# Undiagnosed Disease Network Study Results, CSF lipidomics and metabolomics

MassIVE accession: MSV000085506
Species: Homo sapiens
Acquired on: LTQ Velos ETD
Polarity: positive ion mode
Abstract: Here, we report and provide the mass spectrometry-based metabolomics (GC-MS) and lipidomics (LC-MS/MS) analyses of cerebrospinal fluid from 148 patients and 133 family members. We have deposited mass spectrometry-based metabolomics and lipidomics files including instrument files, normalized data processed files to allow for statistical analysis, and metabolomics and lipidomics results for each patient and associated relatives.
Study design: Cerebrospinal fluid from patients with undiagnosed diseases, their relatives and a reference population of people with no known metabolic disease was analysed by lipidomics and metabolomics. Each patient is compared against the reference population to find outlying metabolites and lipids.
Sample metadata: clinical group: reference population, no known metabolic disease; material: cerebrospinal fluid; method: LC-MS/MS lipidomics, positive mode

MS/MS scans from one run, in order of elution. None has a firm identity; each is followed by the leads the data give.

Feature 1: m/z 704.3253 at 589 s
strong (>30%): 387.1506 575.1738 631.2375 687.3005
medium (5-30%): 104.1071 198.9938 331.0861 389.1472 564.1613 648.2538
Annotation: Mass differences fit NH3 to 687.3005. By mass alone: 104.1071 C5H14NO+. Formula candidates: C31H50N3O15+ 0.46.

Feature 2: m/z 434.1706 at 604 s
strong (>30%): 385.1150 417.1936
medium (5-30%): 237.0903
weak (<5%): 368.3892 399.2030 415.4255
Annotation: Tentative composition C22H26F2N3O2S+. A better scan would help confirm this.

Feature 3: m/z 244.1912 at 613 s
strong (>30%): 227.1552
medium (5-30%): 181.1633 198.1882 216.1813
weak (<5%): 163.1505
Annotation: Tentative composition C13H26NO3+. A better scan would help confirm this. Some main peaks are unassigned, so the spectrum may be mixed.

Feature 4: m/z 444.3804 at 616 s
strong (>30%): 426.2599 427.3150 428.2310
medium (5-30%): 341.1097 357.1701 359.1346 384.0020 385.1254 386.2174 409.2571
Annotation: Likely siloxane background ion. A better scan would help confirm this. (p = 0.93)

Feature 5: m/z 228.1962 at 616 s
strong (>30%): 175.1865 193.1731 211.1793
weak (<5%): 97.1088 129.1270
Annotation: Ion formula C13H26NO2+; adduct and structure open. A better scan would help confirm this. Some main peaks are unassigned, so the spectrum may be mixed.

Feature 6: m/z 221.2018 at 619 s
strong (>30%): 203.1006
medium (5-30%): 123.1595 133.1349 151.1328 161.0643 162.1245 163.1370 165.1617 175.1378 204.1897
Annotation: Tentative composition C14H25N2+. A better scan would help confirm this.

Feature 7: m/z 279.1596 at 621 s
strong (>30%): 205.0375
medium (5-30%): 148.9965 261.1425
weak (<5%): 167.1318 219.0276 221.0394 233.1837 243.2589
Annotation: Ion formula C16H23O4+; adduct and structure open. A better scan would help confirm this. Some main peaks are unassigned, so the spectrum may be mixed.

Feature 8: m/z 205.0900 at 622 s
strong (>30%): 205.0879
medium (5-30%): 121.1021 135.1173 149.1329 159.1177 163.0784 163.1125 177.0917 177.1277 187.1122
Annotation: Mass differences fit C2H2O to 163.0784.

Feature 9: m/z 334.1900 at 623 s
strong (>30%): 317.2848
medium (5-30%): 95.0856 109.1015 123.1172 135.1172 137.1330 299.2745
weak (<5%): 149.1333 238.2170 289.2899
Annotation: By mass alone: 137.1330 C10H17+, 135.1172 C10H15+, 123.1172 C9H15+, 109.1015 C8H13+, 95.0856 C7H11+.

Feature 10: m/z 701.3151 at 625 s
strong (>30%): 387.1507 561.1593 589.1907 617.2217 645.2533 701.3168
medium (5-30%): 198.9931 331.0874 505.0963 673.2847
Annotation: Mass differences fit C2H4 to 673.2847, C4H8 to 645.2533. Formula candidates: C35H50NaO13+ 0.57. If right, neutral C35H50O13, [M+Na]+. If C35H50NaO13+: fragment formulas: 673.2847 C33H46NaO13+, 645.2533 C31H42NaO13+, 617.2217 C29H38NaO13+, 589.1907 C27H34NaO13+, 561.1593 C25H30NaO13+, 505.0963 C21H22NaO13+, 387.1507 C14H27O12+, 331.0874 C10H19O12+.

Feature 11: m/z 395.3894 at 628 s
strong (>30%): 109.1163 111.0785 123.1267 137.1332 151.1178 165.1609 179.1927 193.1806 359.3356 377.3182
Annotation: Ion formula C26H51O2+; adduct and structure open. A better scan would help confirm this. Some main peaks are unassigned, so the spectrum may be mixed.

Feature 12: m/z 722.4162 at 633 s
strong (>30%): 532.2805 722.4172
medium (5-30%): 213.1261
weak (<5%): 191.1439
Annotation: [M+Na]+ of C42H57N3O6; best candidate, uncertain: Antioxidant TH-1790, Cc1cc(C(C)(C)C)c(O)c(C)c1Cn1c(=O)n(Cc2c(C)cc(C(C)(C)C)c(O)c2C)c(=O)n(Cc2c(C)cc(C(C)(C)C)c(O)c2C)c1=O. Likely class: Benzene and substituted derivatives. (p = 0.57).
Peaks: 191.1439 C13H19O+; 213.1261 C13H18NaO+; 722.4172 C42H57N3NaO6+ (precursor)
Candidates for C42H57N3O6 [M+Na]+, with the chance of each: 57% Antioxidant TH-1790, Cc1cc(C(C)(C)C)c(O)c(C)c1Cn1c(=O)n(Cc2c(C)cc(C(C)(C)C)c(O)c2C)c(=O)n(Cc2c(C)cc(C(C)(C)C)c(O)c2C)c1=O; 4% CCc1cc(Cn2c(=O)n(Cc3cc(CC)c(O)c(C(C)(C)C)c3)c(=O)n(Cc3cc(CC)c(O)c(C(C)(C)C)c3)c2=O)cc(C(C)(C)C)c1O; 4% CC(C)c1cc(Cn2c(=O)n(Cc3cc(C(C)C)c(O)c(C(C)C)c3)c(=O)n(Cc3cc(C(C)C)c(O)c(C(C)C)c3)c2=O)cc(C(C)C)c1O; 35% none of these

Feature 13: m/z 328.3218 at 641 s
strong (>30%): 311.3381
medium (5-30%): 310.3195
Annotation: Ion formula C20H42NO2+; adduct and structure open. Some main peaks are unassigned, so the spectrum may be mixed.

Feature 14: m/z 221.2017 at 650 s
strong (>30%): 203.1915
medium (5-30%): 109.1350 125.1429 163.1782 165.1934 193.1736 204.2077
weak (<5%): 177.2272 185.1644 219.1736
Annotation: Tentative composition C14H25N2+. A better scan would help confirm this.

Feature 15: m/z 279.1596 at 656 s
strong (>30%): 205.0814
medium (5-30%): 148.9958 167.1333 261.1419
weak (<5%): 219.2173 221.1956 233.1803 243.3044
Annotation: Tentative composition C16H23O4+. Some main peaks are unassigned, so the spectrum may be mixed.

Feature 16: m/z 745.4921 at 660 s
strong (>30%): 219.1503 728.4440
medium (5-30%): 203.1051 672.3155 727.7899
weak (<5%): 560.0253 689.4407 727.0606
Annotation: C44H65N4O6+; most likely C44H61N3O6 as [M+NH4]+. No structure assigned. This ion alone may not settle the call. (p = 0.74).
Peaks: 219.1503 C13H19N2O+

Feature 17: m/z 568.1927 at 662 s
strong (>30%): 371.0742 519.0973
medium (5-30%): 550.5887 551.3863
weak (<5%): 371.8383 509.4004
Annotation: Likely siloxane background ion. A better scan would help confirm this. (p = 0.93)

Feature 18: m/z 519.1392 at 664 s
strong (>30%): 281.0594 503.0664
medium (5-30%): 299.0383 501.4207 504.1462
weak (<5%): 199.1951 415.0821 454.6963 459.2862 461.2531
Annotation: Likely siloxane background ion. A better scan would help confirm this. (p = 0.93)

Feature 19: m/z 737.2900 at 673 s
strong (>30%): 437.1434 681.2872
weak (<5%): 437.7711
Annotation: Formula candidates: C33H50KN2O14+ 0.20.

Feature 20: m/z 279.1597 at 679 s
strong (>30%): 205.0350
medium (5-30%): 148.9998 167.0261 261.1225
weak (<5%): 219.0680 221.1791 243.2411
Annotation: Ion formula C16H23O4+; adduct and structure open. A better scan would help confirm this. Some main peaks are unassigned, so the spectrum may be mixed.

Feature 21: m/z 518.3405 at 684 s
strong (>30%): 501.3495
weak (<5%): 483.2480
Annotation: Tentative composition C30H49NO4P+. This ion alone may not settle the call. Some main peaks are unassigned, so the spectrum may be mixed.

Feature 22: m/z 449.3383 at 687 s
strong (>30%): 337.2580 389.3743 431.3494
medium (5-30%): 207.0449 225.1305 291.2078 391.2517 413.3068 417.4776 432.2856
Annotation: Tentative composition C26H45N2O4+. A better scan would help confirm this.

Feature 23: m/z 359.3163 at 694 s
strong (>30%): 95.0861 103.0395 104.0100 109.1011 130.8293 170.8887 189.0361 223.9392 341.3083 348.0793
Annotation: C21H43O4+; most likely C21H42O4 as [M+H]+. No structure assigned.

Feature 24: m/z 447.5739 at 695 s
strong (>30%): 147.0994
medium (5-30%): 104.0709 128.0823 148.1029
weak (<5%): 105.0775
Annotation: By mass alone: 128.0823 C5H10N3O+, 104.0709 C4H10NO2+.

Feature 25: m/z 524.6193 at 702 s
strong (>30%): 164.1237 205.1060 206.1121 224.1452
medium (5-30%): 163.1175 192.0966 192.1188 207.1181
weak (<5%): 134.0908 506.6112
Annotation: Likely inorganic or metal-containing ion. A better scan would help confirm this. (p = 0.78)

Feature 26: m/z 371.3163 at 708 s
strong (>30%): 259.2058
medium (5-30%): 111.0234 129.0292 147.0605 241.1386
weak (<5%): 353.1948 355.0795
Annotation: Ion formula C22H43O4+; adduct and structure open. A better scan would help confirm this. Some main peaks are unassigned, so the spectrum may be mixed.

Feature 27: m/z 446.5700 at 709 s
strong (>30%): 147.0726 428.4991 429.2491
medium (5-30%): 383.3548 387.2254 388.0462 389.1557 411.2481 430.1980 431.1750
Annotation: Likely siloxane background ion. A better scan would help confirm this. (p = 0.93)

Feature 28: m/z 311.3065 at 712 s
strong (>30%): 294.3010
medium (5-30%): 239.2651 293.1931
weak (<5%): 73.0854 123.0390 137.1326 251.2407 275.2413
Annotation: Ion formula C19H39N2O+; adduct and structure open. A better scan would help confirm this.

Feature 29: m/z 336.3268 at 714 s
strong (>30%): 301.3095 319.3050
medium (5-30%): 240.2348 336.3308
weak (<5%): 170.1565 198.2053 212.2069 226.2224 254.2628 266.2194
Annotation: Ion formula C22H42NO+; adduct and structure open. A better scan would help confirm this.

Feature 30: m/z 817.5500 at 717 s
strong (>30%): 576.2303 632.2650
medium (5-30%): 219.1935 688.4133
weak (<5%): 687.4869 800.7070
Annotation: Tentative composition C48H73N4O7+. A better scan would help confirm this. Some main peaks are unassigned, so the spectrum may be mixed.

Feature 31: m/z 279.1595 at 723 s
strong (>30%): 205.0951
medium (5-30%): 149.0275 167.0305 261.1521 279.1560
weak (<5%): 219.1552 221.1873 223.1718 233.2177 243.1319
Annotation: Ion formula C16H23O4+; adduct and structure open. A better scan would help confirm this. Some main peaks are unassigned, so the spectrum may be mixed.

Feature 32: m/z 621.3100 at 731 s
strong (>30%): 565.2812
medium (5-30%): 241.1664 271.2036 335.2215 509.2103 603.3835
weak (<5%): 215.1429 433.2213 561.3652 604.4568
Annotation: Ion formula C33H51O7P2+; adduct and structure open. A better scan would help confirm this.

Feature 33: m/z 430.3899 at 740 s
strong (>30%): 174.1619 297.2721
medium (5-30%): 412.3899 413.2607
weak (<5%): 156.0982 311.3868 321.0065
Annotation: Ion formula C25H52NO4+; adduct and structure open. A better scan would help confirm this.

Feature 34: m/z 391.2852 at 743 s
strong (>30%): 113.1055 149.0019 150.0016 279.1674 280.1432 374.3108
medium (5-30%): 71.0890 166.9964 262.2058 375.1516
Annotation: Tentative composition C24H39O4+. A better scan would help confirm this. Some main peaks are unassigned, so the spectrum may be mixed.
